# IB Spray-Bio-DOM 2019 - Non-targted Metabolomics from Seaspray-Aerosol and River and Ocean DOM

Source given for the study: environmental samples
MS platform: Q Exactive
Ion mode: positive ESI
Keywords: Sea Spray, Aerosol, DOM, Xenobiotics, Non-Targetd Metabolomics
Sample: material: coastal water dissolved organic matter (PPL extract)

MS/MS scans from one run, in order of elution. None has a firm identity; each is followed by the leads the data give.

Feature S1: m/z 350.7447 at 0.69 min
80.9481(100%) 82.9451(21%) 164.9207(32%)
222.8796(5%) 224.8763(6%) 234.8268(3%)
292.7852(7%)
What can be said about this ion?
Reads as inorganic or metal-containing ion.

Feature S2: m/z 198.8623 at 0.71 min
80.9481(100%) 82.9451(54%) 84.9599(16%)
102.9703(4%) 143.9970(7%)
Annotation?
Reads as inorganic or metal-containing ion.

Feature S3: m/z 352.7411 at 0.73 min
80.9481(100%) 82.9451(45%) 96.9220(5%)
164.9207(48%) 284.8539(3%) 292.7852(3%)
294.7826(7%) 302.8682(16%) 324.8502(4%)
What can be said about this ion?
Reads as inorganic or metal-containing ion.

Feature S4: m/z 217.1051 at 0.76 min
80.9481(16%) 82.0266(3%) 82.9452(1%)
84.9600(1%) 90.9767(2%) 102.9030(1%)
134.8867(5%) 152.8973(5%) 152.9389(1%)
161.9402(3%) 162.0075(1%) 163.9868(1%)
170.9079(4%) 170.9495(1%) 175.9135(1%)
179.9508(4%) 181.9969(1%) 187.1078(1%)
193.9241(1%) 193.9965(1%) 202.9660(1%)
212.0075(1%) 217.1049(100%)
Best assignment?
Reads as inorganic or metal-containing ion. This scan alone may not settle the call.

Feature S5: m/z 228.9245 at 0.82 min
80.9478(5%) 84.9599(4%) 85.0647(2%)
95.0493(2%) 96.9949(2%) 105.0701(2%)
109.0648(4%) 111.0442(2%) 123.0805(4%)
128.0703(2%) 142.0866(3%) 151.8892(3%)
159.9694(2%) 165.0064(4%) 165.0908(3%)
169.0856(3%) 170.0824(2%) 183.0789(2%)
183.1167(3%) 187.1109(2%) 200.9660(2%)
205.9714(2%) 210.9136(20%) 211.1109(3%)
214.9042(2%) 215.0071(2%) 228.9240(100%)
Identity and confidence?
Reads as inorganic or metal-containing ion. This scan alone may not settle the call.

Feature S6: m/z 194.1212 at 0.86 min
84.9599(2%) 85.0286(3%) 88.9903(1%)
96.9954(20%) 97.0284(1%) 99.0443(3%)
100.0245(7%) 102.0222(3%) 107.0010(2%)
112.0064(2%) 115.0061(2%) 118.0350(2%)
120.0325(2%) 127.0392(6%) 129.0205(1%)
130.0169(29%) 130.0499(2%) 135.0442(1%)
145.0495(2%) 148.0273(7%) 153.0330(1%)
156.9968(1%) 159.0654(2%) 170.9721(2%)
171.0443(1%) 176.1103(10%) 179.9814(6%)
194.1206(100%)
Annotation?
Mass differences fit H2O to 176.1103.

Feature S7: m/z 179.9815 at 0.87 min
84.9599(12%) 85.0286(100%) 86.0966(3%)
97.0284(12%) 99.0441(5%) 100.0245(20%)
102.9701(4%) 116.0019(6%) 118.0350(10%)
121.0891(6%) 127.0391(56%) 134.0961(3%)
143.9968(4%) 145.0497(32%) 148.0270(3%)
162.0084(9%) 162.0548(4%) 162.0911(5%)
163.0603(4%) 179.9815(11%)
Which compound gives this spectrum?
Mass differences fit SO3 to 100.0245.

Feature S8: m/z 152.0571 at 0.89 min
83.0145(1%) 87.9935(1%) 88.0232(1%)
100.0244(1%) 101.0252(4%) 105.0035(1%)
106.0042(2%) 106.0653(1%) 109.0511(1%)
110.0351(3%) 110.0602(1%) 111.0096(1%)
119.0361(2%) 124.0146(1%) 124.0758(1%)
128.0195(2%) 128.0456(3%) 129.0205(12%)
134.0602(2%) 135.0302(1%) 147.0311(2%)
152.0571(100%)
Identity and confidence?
The ion is C5H6N5O+.
